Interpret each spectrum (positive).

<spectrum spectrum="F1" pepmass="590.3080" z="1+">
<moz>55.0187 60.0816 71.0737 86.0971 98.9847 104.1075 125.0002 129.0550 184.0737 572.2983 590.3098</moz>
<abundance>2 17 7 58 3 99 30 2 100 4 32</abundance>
<label>"" "C3H10N+" "" "C5H12N+" "" "C5H14NO+" "C2H6O4P+" "" "C5H15NO4P+" "C28H47NO9P+ (H2O lost)" "C28H49NO10P+ (precursor)"</label>
</spectrum>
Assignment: Best ion formula, uncertain: C28H49NO10P+. Confidence 0.75. It comes off at 2.7 min.

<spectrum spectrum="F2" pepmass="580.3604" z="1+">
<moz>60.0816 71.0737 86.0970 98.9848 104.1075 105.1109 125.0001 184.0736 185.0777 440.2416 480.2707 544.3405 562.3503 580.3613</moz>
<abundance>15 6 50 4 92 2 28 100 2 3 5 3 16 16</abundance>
<label>"C3H10N+" "" "C5H12N+" "" "C5H14NO+" "" "C2H6O4P+" "C5H15NO4P+" "" "" "" "" "C28H53NO8P+ (H2O lost)" "C28H55NO9P+ (precursor)"</label>
</spectrum>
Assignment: Likely formula C28H54NO9P ([M+H]+, ion C28H55NO9P+). Likely class: Glycerophospholipids. Confidence 0.90. It comes off at 2.7 min.

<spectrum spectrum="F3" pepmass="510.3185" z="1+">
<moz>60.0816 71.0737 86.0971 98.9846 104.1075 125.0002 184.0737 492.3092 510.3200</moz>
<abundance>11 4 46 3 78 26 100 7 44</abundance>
<label>"C3H10N+" "" "C5H12N+" "" "C5H14NO+" "C2H6O4P+" "C5H15NO4P+" "C24H47NO7P+ (H2O lost)" "C24H49NO8P+ (precursor)"</label>
</spectrum>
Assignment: Tentatively the lipid LPC 16:1;O (C24H48NO8P, [M+H]+). Confidence 0.95. It comes off at 2.7 min.

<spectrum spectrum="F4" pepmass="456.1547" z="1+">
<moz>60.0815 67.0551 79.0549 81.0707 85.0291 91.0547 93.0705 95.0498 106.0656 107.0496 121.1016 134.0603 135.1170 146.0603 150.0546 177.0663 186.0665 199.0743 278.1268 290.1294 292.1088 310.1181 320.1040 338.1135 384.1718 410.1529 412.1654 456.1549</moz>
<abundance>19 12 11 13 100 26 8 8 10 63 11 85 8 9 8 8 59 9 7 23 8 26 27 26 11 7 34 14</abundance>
<label>"C3H10N+" "C5H7+" "C6H7+" "C6H9+" "C4H5O2+" "C7H7+" "C7H9+" "C6H7O+" "C7H8N+" "C7H7O+" "C9H13+" "C8H8NO+" "" "C9H8NO+" "" "C9H9N2O2+" "C10H8N3O+" "" "" "C18H16N3O+ (C8H6O4 lost)" "C17H14N3O2+ (C9H8O3 lost)" "" "C18H14N3O3+ (C8H8O2 lost)" "C18H16N3O4+ (C8H6O lost)" "C24H22N3O2+ (C2O3 lost)" "C25H20N3O3+ (CH2O2 lost)" "" "C26H22N3O5+ (precursor)"</label>
</spectrum>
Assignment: Best ion formula, uncertain: C26H22N3O5+. Confidence 0.65. It comes off at 2.7 min.
Structure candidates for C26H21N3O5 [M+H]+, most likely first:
- coelenterazine dioxetanone, O=C1OOC1(Cc1ccc(O)cc1)Nc1ncc(-c2ccc(O)cc2)nc1Cc1ccccc1: 0.29
- something else: 0.71

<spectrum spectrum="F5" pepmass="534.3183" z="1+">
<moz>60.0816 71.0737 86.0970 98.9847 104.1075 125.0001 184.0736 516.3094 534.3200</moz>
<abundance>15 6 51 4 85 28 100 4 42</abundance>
<label>"C3H10N+" "" "C5H12N+" "" "C5H14NO+" "C2H6O4P+" "C5H15NO4P+" "C26H47NO7P+ (H2O lost)" "C26H49NO8P+ (precursor)"</label>
</spectrum>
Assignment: Probably PC 18:2, C26H48NO8P, as [M+H]+. Confidence 0.71. It comes off at 2.7 min.

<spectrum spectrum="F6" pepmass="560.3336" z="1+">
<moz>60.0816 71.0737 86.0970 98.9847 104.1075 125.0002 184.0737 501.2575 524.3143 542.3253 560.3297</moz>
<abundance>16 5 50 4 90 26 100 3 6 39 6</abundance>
<label>"C3H10N+" "" "C5H12N+" "" "C5H14NO+" "C2H6O4P+" "C5H15NO4P+" "" "C28H47NO6P+ (2 H2O lost)" "C28H49NO7P+ (H2O lost)" ""</label>
</spectrum>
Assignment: Likely formula C28H50NO8P ([M+H]+, ion C28H51NO8P+). Likely class: Glycerophospholipids. Confidence 0.99. It comes off at 2.7 min.

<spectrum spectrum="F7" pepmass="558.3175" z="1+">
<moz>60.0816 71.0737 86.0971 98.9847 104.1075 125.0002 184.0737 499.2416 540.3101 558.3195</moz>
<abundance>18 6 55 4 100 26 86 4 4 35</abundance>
<label>"C3H10N+" "" "C5H12N+" "H4O4P+" "C5H14NO+" "C2H6O4P+" "C5H15NO4P+" "" "C28H47NO7P+ (H2O lost)" "C28H49NO8P+ (precursor)"</label>
</spectrum>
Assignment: Tentatively the lipid LPC 20:5;O (C28H48NO8P, [M+H]+). Confidence 0.67. It comes off at 2.7 min.

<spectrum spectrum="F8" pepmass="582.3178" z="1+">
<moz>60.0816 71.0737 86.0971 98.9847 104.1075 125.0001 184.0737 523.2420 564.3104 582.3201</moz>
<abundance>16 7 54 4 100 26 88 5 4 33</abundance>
<label>"C3H10N+" "" "C5H12N+" "" "C5H14NO+" "" "" "" "C28H48NNaO7P+ (H2O lost)" "C28H50NNaO8P+ (precursor)"</label>
</spectrum>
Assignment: Tentatively the lipid PC 20:3 (C28H50NO8P, [M+Na]+). Another ion of the same compound would help confirm this. Confidence 0.62. It comes off at 2.7 min.

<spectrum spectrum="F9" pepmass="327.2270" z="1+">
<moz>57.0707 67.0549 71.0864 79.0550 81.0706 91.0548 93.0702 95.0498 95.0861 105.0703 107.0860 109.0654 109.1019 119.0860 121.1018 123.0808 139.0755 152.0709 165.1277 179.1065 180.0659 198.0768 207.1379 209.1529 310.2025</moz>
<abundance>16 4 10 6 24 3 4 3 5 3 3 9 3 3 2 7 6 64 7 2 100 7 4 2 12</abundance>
<label>"C4H9+" "C5H7+" "C5H11+" "C6H7+" "C6H9+" "" "" "" "C7H11+" "" "" "C7H9O+" "" "" "" "C8H11O+" "C8H11O2+ (C9H20N2O2 lost)" "C8H10NO2+ (C9H21NO2 lost)" "C11H17O+ (C6H14N2O3 lost)" "" "" "C9H12NO4+ (C8H19N lost)" "" "" "C17H28NO4+ (NH3 lost)"</label>
</spectrum>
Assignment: Likely formula C17H27NO4 ([M+NH4]+, ion C17H31N2O4+). Confidence 0.82. It comes off at 2.7 min.

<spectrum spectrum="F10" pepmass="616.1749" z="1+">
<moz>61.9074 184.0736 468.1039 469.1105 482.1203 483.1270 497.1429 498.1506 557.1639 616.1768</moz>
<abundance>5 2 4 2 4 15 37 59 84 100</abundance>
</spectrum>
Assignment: Tentative formulas, best first: C40H26NO6+, score 0.12. It comes off at 2.7 min.

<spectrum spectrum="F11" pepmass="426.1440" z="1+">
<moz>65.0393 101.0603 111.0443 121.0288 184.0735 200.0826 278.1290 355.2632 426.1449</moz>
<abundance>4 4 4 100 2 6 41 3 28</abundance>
<label>"" "" "" "C7H5O2+" "" "C11H10N3O+" "C17H16N3O+ (C8H4O3 lost)" "" "C25H20N3O4+ (precursor)"</label>
</spectrum>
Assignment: Likely formula C25H19N3O4 ([M+H]+, ion C25H20N3O4+). Confidence 0.75. It comes off at 2.7 min.
Structure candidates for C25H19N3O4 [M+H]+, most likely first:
- O=C(Nc1ncc(-c2ccc(O)cc2)nc1Cc1ccccc1)C(=O)c1ccc(O)cc1 (in silico): 0.20
- something else: 0.80

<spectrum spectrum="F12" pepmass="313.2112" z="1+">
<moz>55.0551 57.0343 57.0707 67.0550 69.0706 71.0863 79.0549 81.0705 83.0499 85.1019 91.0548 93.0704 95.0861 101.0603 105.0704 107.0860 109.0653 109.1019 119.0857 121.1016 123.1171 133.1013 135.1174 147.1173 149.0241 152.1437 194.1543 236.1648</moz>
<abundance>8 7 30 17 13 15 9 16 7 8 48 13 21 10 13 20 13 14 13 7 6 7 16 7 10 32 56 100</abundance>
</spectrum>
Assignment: Tentative formulas, best first: C16H29N2O4+, score 0.60. If right, neutral C16H28N2O4, [M+H]+. Under C16H29N2O4+: assigned ions: 236.1648 C14H22NO2+, 194.1543 C12H20NO+, 152.1437 C10H18N+, 149.0241 C8H5O3+, 147.1173 C11H15+, 135.1174 C10H15+, 133.1013 C10H13+, 123.1171 C9H15+, 121.1016 C9H13+, 119.0857 C9H11+, 109.1019 C8H13+, 109.0653 C7H9O+, 107.0860 C8H11+, 105.0704 C8H9+, 101.0603 C5H9O2+, 95.0861 C7H11+, 93.0704 C7H9+, 91.0548 C7H7+, 85.1019 C6H13+, 83.0499 C5H7O+, 81.0705 C6H9+, 79.0549 C6H7+, 71.0863 C5H11+, 69.0706 C5H9+, 67.0550 C5H7+, 57.0707 C4H9+, 57.0343 C3H5O+, 55.0551 C4H7+. It comes off at 2.8 min.

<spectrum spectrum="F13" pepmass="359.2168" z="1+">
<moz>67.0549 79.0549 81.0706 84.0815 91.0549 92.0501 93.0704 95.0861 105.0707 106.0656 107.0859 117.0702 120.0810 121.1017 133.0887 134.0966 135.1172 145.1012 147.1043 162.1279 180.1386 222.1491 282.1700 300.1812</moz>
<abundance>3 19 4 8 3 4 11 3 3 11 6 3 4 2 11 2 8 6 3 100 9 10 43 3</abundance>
<label>"" "C6H7+" "C6H9+" "C5H10N+" "" "C6H6N+" "C7H9+" "" "" "C7H8N+" "C8H11+" "" "" "" "C9H11N+•" "" "C10H15+" "C11H13+" "" "C11H16N+ (C6H15NO6 lost)" "C11H18NO+ (C6H13NO5 lost)" "C13H20NO2+ (C4H11NO4 lost)" "C15H24NO4+ (C2H7NO2 lost)" ""</label>
</spectrum>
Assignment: Likely formula C17H27NO6 ([M+NH4]+, ion C17H31N2O6+). Confidence 0.75. It comes off at 2.8 min.

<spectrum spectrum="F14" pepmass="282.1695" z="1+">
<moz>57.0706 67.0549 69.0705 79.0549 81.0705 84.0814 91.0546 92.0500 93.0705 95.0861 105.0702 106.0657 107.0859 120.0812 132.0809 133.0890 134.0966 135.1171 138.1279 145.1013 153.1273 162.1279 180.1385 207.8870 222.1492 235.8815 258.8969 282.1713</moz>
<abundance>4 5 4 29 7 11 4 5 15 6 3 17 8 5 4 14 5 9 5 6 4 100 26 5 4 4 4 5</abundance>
<label>"" "C5H7+" "" "C6H7+" "C6H9+" "C5H10N+ (C10H14O4 lost)" "" "C6H6N+ (C9H18O4 lost)" "C7H9+ (C8H15NO4 lost)" "C7H11+ (C8H13NO4 lost)" "" "C7H8N+ (C8H16O4 lost)" "C8H11+ (C7H13NO4 lost)" "C8H10N+ (C7H14O4 lost)" "C9H10N+ (C6H14O4 lost)" "C9H11N+•" "C9H12N+ (C6H12O4 lost)" "C10H15+ (C5H9NO4 lost)" "C9H16N+ (C6H8O4 lost)" "C11H13+ (C4H11NO4 lost)" "C10H17O+ (C5H7NO3 lost)" "C11H16N+ (C4H8O4 lost)" "C11H18NO+ (C4H6O3 lost)" "" "C13H20NO2+ (C2H4O2 lost)" "" "" "C15H24NO4+ (precursor)"</label>
</spectrum>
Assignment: Likely formula C15H23NO4 ([M+H]+, ion C15H24NO4+). Likely class: Carboxylic acids and derivatives. Confidence 0.84. It comes off at 2.8 min.

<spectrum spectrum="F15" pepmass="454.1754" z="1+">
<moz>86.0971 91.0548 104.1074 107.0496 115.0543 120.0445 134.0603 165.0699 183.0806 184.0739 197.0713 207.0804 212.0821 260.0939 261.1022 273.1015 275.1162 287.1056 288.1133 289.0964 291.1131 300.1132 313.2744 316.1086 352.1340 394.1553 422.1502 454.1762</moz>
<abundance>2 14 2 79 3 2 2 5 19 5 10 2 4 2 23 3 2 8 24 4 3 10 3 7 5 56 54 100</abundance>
<label>"" "C7H7+" "" "C7H7O+" "" "" "" "C13H9+" "C13H11O+" "" "C12H9N2O+" "" "C12H10N3O+" "" "" "" "" "" "C18H14N3O+ (C9H10O3 lost)" "" "" "C19H14N3O+ (C8H10O3 lost)" "" "C19H14N3O2+ (C8H10O2 lost)" "C24H18NO2+ (C3H6N2O2 lost)" "C25H20N3O2+ (C2H4O2 lost)" "C26H20N3O3+ (CH4O lost)" "C27H24N3O4+ (precursor)"</label>
</spectrum>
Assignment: Likely formula C27H23N3O4 ([M+H]+, ion C27H24N3O4+). Confidence 0.82. It comes off at 2.8 min.
Structure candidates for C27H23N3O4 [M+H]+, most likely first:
- COC1(Cc2ccc(O)cc2)N=C2C(Cc3ccccc3)=NC(c3ccc(O)cc3)=CN2C1=O (in silico): 0.20
- something else: 0.80

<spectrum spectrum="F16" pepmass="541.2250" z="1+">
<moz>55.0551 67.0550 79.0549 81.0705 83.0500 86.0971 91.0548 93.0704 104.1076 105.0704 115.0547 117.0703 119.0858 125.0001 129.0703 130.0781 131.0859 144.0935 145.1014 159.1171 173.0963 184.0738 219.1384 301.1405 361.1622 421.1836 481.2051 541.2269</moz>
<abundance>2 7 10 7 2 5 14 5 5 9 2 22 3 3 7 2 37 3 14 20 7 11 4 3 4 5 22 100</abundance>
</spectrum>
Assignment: Mass differences fit C2H4O2 to 481.2051, C6H12O6 to 361.1622. Fragments with one fitting formula: 159.1171 C12H15+, 145.1014 C11H13+, 131.0859 C10H11+, 129.0703 C10H9+, 119.0858 C9H11+, 117.0703 C9H9+, 105.0704 C8H9+, 104.1076 C5H14NO+, 93.0704 C7H9+, 91.0548 C7H7+, 86.0971 C5H12N+, 83.0500 C5H7O+, 81.0705 C6H9+, 79.0549 C6H7+, 67.0550 C5H7+, 55.0551 C4H7+. Tentative formulas, best first: C21H37N2O14+, score 0.23. It comes off at 2.8 min.

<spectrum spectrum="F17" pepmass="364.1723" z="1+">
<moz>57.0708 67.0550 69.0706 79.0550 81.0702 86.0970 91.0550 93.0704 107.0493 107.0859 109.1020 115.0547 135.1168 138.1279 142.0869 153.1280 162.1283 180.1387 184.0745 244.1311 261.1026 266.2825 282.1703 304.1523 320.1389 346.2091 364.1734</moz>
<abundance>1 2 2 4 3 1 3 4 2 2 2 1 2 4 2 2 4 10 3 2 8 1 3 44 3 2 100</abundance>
<label>"" "C5H7+" "C5H9+" "C6H7+" "C6H9+" "" "C7H7+" "C7H9+" "C7H7O+" "C8H11+" "C8H13+" "" "C10H15+" "C9H16N+" "C7H12NO2+" "C10H17O+" "C11H16N+" "C11H18NO+ (C6H9NaO5 lost)" "C10H11NNaO+ (C7H16O5 lost)" "C13H19NNaO2+ (C4H8O4 lost)" "" "" "C15H24NO4+ (C2H3NaO2 lost)" "C15H23NNaO4+ (C2H4O2 lost)" "" "" "C17H27NNaO6+ (precursor)"</label>
</spectrum>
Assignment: Likely formula C17H27NO6 ([M+Na]+, ion C17H27NNaO6+). Confidence 0.88. It comes off at 2.8 min.

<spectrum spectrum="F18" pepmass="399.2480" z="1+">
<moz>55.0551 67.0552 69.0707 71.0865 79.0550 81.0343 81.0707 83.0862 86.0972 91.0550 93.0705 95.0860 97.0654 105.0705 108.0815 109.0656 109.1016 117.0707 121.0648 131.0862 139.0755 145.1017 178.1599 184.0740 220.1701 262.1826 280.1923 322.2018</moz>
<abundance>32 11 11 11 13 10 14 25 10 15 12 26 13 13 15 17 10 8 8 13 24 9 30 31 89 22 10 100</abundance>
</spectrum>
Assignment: Tentative formulas, best first: C20H35N2O6+, score 0.67. If right, neutral C20H34N2O6, [M+H]+. Under C20H35N2O6+: fragments: 322.2018 C18H28NO4+, 280.1923 C16H26NO3+, 262.1826 C16H24NO2+, 220.1701 C14H22NO+, 178.1599 C12H20N+, 145.1017 C11H13+, 139.0755 C8H11O2+, 131.0862 C10H11+, 121.0648 C8H9O+, 117.0707 C9H9+, 109.1016 C8H13+, 109.0656 C7H9O+, 108.0815 C7H10N+, 105.0705 C8H9+, 97.0654 C6H9O+, 95.0860 C7H11+, 93.0705 C7H9+, 91.0550 C7H7+, 86.0972 C5H12N+, 83.0862 C6H11+, 81.0707 C6H9+, 81.0343 C5H5O+, 79.0550 C6H7+, 71.0865 C5H11+, 69.0707 C5H9+, 67.0552 C5H7+, 55.0551 C4H7+. It comes off at 2.8 min.

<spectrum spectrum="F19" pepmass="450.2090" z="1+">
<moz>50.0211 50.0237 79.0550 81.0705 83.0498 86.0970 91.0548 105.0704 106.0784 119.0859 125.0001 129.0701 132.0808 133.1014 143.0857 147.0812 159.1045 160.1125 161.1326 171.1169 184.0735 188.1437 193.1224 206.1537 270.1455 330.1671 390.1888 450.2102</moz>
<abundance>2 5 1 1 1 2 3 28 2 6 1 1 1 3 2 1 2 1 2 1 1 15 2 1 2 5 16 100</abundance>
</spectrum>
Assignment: Mass differences fit C2H4O2 to 390.1888. Tentative formulas, best first: C27H32NO3S+, score 0.58. If right, neutral C27H31NO3S, [M+H]+. Under C27H32NO3S+: fragment formulas: 390.1888 C25H28NOS+, 193.1224 C12H17O2+, 188.1437 C13H18N+, 171.1169 C13H15+, 161.1326 C12H17+, 160.1125 C11H14N+, 143.0857 C11H11+, 133.1014 C10H13+, 119.0859 C9H11+, 105.0704 C8H9+, 91.0548 C7H7+, 86.0970 C5H12N+, 83.0498 C5H7O+, 81.0705 C6H9+, 79.0550 C6H7+. It comes off at 2.8 min.

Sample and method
Organism: Mus musculus
Mass spectrometer: Q Exactive Plus
Health: healthy
Treatment: uninfected control
Extract: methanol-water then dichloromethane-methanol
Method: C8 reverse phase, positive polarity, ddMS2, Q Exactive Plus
Material: plasma
Latitude and longitude as deposited: 35.19 N, 97.44 W
Project: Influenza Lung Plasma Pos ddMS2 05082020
